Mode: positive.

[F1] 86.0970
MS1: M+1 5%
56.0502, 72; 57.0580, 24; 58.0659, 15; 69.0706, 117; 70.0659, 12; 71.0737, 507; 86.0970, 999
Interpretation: Best ion formula, uncertain: C5H12N+. Retention time: 8.6 min. CE 30.
Possible structures (probability): n,n,n-trimethylethenaminium, C=C[N+](C)(C)C as [M]+ 0.17; diethyl(methanidylidene)azanium, [CH-]=[N+](CC)CC as [M+H]+ 0.07; N-ethenyl-N-methylethanamine, C=CN(C)CC as [M+H]+ 0.03; other 0.73
Annotated peaks: m/z 86.0970 precursor; m/z 69.0706 C5H9+ loss of NH3; m/z 56.0502 C3H6N+ loss of C2H6

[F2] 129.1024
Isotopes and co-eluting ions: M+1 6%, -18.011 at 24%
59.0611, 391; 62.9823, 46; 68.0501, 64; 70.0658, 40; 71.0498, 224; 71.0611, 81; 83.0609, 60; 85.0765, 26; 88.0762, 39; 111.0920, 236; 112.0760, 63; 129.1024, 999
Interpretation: Ion C6H13N2O+, likely [M+H]+ of C6H12N2O; structure open. Retention time: 8.6 min. CE 30.
Annotated peaks: m/z 129.1024 precursor; m/z 112.0760 C6H10NO+ loss of NH3; m/z 111.0920 C6H11N2+ loss of H2O; m/z 88.0762 C4H10NO+ loss of C2H3N; m/z 85.0765 C4H9N2+ loss of C2H4O; m/z 83.0609 C4H7N2+ loss of C2H6O; m/z 71.0611 C3H7N2+ loss of C3H6O; m/z 71.0498 C4H7O+ loss of C2H6N2; m/z 70.0658 C4H8N+ loss of C2H5NO; m/z 68.0501 C4H6N+ loss of C2H7NO; m/z 59.0611 C2H7N2+ loss of C4H6O

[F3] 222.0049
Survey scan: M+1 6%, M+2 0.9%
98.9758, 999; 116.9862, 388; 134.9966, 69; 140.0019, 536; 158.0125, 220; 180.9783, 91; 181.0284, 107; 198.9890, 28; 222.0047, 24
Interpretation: Probably not a sample metabolite as such: calcium adduct ion, CaC5H10O7+. Retention time: 8.6 min. CE 30.

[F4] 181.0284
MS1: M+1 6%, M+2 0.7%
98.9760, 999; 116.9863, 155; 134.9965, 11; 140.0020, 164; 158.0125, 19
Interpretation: Probably not a sample metabolite as such: calcium adduct ion, CaC6H9N2O2+. Retention time: 8.6 min. CE 30.

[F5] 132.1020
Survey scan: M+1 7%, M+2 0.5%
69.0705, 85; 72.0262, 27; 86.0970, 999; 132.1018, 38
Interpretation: Ion C6H14NO2+, likely [M+H]+ of C6H13NO2; structure open. Likely class: Carboxylic acids and derivatives. Retention time: 8.6 min. CE 30.
Possible structures for C6H13NO2 [M+H]+ (probability): Leucine, CC(C)CC(N)C(=O)O 0.32; Isoleucine, CCC(C)C(N)C(=O)O 0.09; Norleucine, CCCCC(N)C(=O)O 0.04; other 0.55
Annotated peaks: m/z 132.1018 precursor; m/z 86.0970 C5H12N+ loss of CH2O2; m/z 69.0705 C5H9+ loss of CH5NO2

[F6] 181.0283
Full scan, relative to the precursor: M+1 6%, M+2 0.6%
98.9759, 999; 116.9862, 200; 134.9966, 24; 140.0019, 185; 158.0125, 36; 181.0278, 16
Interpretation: Probably not a sample metabolite as such: calcium adduct ion, CaC6H9N2O2+. Retention time: 8.6 min. CE 30.

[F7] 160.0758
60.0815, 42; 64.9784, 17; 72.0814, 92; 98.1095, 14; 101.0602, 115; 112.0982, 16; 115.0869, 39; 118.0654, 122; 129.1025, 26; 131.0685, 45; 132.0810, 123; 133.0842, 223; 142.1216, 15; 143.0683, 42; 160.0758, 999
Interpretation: Ion C10H10NO+, likely [M+H]+ of C10H9NO; structure open. The spectrum may be mixed. Retention time: 8.6 min. CE 30.

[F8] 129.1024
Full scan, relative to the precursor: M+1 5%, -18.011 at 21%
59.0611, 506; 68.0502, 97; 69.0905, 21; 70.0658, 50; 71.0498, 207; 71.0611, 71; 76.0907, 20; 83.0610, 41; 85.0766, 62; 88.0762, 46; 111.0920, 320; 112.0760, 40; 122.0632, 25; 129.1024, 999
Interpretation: Ion C6H13N2O+, likely [M+H]+ of C6H12N2O; structure open. Retention time: 8.6 min. CE 30.
Annotated peaks: m/z 129.1024 precursor; m/z 112.0760 C6H10NO+ loss of NH3; m/z 111.0920 C6H11N2+ loss of H2O; m/z 88.0762 C4H10NO+ loss of C2H3N; m/z 85.0766 C4H9N2+ loss of C2H4O; m/z 83.0610 C4H7N2+ loss of C2H6O; m/z 71.0611 C3H7N2+ loss of C3H6O; m/z 71.0498 C4H7O+ loss of C2H6N2; m/z 70.0658 C4H8N+ loss of C2H5NO; m/z 68.0502 C4H6N+ loss of C2H7NO; m/z 59.0611 C2H7N2+ loss of C4H6O

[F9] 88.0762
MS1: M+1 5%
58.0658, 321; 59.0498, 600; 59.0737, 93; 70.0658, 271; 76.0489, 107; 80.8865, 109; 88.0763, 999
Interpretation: Ion C4H10NO+, likely [M+H]+ of C4H9NO; structure open. Retention time: 8.6 min. CE 30.
Possible structures for C4H9NO [M+H]+ (probability): Morpholine, C1COCCN1 0.25; Isobutyramide, CC(C)C(N)=O 0.13; 3,3-dimethylaziridin-2-ol, CC1(C)NC1O 0.07; 3-aminobut-3-en-2-ol, C=C(N)C(C)O 0.07; 2,3,3-trimethyloxaziridine, CN1OC1(C)C 0.05; other 0.43
Annotated peaks: m/z 88.0763 precursor; m/z 70.0658 C4H8N+ loss of H2O; m/z 59.0498 C3H7O+ loss of CH3N; m/z 58.0658 C3H8N+ loss of CH2O

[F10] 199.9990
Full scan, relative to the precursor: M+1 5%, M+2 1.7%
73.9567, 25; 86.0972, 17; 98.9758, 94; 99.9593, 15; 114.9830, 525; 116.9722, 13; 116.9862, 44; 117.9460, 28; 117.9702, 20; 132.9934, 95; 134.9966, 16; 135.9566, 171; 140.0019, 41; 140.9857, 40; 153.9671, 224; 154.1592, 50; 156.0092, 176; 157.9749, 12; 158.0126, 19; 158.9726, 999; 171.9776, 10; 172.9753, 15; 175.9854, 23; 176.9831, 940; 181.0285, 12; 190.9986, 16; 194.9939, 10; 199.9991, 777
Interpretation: Likely inorganic or metal-containing ion. Retention time: 8.6 min. CE 30.

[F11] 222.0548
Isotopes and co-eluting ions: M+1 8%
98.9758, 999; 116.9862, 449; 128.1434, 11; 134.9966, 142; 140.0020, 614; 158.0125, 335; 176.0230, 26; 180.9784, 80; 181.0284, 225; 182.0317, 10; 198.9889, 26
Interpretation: Probably not a sample metabolite as such: calcium adduct ion, CaC8H12N3O2+. Retention time: 8.6 min. CE 30.

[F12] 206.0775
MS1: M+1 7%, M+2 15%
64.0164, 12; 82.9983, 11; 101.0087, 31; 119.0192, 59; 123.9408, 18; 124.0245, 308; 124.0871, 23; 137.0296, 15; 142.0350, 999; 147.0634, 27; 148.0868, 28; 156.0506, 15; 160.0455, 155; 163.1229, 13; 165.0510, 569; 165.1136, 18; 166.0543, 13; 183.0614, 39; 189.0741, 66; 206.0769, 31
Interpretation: Probably not a sample metabolite as such: magnesium adduct ion, MgC8H12N3O2+. Retention time: 8.6 min. CE 30.

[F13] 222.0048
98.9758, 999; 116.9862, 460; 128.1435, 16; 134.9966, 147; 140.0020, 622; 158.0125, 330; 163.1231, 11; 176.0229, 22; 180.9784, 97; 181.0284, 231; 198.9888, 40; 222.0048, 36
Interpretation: Probably not a sample metabolite as such: calcium adduct ion, CaC6H9NO4Na+. The spectrum may be mixed. Retention time: 8.6 min. CE 30.

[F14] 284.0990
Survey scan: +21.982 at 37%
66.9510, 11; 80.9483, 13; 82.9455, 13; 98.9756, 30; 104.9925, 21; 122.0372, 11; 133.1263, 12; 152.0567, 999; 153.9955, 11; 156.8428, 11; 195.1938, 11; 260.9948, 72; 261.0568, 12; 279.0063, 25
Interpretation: Composition C10H14N5O5+; not identified further. A better scan would help confirm this. Retention time: 8.6 min. CE 30.
Possible structures for C10H13N5O5 [M+H]+ (probability): Guanosine, Nc1nc2c(ncn2C2OC(CO)C(O)C2O)c(=O)[nH]1 0.29; Crotonoside, Nc1nc(O)nc2c1ncn2C1OC(CO)C(O)C1O 0.05; other 0.66
Annotated peaks: m/z 152.0567 C5H6N5O+

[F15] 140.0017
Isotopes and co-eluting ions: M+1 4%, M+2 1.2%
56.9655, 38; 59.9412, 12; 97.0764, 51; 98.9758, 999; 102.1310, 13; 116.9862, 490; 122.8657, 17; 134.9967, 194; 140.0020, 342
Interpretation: Likely inorganic or metal-containing ion. Retention time: 8.6 min. CE 30.

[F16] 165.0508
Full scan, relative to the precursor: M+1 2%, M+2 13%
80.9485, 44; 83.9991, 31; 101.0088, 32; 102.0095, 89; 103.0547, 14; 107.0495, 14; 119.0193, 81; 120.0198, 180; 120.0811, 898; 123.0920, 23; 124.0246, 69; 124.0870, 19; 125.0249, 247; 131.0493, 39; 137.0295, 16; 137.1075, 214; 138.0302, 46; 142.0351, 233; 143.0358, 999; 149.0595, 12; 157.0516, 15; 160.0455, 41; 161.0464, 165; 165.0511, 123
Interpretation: Formula: undetermined. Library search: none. Retention time: 8.6 min. CE 30.

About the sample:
Organism or sample type: Mus musculus
Instrument: Thermo Q Exactive HF-X Orbitrap
Treatment: fed (control)
Method: HILIC positive mode
Genotype: wild type
Material: Liver
Extract: acetonitrile/methanol/water 4/4/2
Sample: chromatography: HILIC; Merck ZIC-HILIC (2.1x100 mm, 3.5 μm)
Data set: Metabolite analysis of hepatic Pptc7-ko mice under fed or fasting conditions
